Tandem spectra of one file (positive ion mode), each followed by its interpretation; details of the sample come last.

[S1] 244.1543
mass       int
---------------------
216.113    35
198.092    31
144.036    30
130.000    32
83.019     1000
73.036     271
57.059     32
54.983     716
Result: Best ion formula, uncertain: C12H22NO4+. Much of the strong signal is not assigned to this ion. tR 51.1 min.

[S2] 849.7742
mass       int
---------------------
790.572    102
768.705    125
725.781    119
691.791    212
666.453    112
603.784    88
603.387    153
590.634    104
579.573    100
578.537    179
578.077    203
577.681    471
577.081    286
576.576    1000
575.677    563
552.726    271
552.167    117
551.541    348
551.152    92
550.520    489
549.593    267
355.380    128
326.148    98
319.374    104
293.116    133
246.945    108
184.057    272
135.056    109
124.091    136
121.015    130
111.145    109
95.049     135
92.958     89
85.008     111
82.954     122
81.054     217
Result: Best ion formula, uncertain: C53H102NO6+. The selected precursor is its M+1 isotope peak. tR 51.1 min.

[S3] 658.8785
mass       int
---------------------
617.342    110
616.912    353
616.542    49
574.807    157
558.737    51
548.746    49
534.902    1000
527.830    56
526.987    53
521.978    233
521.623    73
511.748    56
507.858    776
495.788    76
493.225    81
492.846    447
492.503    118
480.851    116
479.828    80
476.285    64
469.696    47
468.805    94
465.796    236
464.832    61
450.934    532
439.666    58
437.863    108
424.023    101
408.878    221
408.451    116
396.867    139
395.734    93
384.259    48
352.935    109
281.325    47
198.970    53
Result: Likely inorganic or metal-containing ion. Confidence 0.65. tR 51.1 min.

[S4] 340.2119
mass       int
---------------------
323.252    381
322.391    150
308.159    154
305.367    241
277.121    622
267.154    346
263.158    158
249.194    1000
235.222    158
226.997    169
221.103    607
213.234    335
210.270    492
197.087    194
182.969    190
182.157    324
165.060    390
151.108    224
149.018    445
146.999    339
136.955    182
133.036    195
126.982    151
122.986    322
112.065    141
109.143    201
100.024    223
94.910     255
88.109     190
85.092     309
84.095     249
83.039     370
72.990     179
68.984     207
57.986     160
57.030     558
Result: Best ion formula, uncertain: C18H30NO5+. Much of the strong signal is not assigned to this ion. tR 51.1 min.

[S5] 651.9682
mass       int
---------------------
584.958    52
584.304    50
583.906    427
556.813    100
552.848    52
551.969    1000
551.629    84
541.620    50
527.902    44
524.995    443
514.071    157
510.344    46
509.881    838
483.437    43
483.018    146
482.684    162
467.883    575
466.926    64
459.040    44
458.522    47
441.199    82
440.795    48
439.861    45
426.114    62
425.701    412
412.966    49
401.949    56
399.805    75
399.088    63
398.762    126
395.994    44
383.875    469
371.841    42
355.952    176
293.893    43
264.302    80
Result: Likely inorganic or metal-containing ion. Confidence 0.65. tR 51.1 min.

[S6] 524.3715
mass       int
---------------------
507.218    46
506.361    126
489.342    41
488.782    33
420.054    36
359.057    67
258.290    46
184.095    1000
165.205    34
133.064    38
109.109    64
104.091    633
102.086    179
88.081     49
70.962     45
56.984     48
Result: Best ion formula, uncertain: C26H55NO7P+. tR 51.1 min.

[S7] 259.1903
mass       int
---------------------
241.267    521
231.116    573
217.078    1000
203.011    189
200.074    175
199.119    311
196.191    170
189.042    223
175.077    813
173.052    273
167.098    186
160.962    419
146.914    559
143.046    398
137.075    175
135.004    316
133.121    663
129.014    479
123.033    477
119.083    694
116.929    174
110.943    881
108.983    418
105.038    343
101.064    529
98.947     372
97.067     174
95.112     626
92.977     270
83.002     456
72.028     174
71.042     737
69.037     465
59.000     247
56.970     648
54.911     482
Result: Best ion formula, uncertain: C14H27O4+. Much of the strong signal is not assigned to this ion. tR 51.1 min.

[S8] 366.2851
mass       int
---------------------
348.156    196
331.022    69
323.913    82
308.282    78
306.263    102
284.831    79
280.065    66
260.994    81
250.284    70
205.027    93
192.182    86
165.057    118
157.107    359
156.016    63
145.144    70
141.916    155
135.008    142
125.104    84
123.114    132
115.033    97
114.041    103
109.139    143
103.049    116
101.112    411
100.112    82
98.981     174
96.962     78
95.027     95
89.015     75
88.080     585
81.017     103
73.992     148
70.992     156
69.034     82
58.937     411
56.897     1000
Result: Precursor loses C2H4O2 to 306.263. No formula scored well. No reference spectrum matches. tR 51.1 min.

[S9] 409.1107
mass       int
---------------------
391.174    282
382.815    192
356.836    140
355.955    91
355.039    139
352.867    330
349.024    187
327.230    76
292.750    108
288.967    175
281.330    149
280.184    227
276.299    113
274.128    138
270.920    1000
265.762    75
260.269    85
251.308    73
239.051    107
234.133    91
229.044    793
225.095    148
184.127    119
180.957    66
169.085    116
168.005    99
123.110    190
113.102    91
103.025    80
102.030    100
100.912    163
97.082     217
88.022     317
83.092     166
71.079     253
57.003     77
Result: Best ion formula, uncertain: C17H22NaO10+. Much of the strong signal is not assigned to this ion. tR 51.1 min.

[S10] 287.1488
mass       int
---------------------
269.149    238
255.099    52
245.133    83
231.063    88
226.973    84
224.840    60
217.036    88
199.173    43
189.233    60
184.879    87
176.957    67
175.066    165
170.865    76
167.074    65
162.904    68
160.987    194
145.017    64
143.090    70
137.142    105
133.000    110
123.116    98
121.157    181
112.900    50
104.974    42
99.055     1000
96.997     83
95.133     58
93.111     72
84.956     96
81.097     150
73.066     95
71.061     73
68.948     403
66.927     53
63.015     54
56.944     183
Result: No formula scored well. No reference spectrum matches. tR 51.1 min.

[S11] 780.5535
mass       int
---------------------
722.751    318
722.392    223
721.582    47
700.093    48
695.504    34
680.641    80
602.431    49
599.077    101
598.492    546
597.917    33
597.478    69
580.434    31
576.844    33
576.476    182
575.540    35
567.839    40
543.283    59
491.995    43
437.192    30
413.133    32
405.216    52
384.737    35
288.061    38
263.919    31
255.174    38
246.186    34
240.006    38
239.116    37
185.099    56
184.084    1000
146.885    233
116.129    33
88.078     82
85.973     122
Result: Best ion formula, uncertain: C44H79NO8P+. Much of the strong signal is not assigned to this ion. tR 51.1 min.

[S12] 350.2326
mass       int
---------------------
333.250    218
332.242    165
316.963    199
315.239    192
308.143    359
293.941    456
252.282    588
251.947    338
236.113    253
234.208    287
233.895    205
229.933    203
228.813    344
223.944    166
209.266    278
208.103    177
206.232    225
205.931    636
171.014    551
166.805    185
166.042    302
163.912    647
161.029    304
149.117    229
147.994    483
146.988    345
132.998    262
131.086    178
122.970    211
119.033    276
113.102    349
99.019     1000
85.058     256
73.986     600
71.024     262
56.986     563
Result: Best ion formula, uncertain: C20H32NO4+. A better scan would help confirm this. Much of the strong signal is not assigned to this ion. tR 51.1 min.

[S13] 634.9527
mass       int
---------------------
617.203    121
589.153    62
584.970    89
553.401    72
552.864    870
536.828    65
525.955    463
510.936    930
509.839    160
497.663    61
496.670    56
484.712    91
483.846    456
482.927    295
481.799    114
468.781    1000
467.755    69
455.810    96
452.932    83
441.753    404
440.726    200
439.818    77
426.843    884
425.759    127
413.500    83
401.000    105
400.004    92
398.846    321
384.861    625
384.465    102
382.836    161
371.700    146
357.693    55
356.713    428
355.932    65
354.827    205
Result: Likely inorganic or metal-containing ion. Confidence 0.65. tR 51.1 min.

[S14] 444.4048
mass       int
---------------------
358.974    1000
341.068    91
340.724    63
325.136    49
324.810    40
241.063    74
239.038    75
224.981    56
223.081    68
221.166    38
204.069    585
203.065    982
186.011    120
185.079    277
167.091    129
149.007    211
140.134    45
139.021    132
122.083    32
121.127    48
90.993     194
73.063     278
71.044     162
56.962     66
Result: Best ion formula, uncertain: C26H54NO4+. Much of the strong signal is not assigned to this ion. tR 51.1 min.

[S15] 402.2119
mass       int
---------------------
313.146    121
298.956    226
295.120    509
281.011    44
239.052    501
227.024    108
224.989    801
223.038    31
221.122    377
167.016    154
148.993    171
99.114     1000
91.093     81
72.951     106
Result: Likely siloxane background ion. A better scan would help confirm this. Confidence 0.93. tR 51.1 min.

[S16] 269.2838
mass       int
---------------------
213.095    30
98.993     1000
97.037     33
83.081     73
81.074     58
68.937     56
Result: Best ion formula, uncertain: C18H37O+. Much of the strong signal is not assigned to this ion. tR 51.1 min.

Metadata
Organism: Homo sapiens
Mass spectrometer: Orbitrap Eclipse
Study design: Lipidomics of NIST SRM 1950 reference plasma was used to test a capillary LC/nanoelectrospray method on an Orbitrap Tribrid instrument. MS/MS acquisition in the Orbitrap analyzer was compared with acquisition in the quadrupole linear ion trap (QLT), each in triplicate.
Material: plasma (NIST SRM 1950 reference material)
Method: MS/MS in quadrupole linear ion trap
Title: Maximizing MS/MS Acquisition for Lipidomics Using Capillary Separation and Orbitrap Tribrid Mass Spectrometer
Tags: lipidomics, nanoLC, tribrid instrument
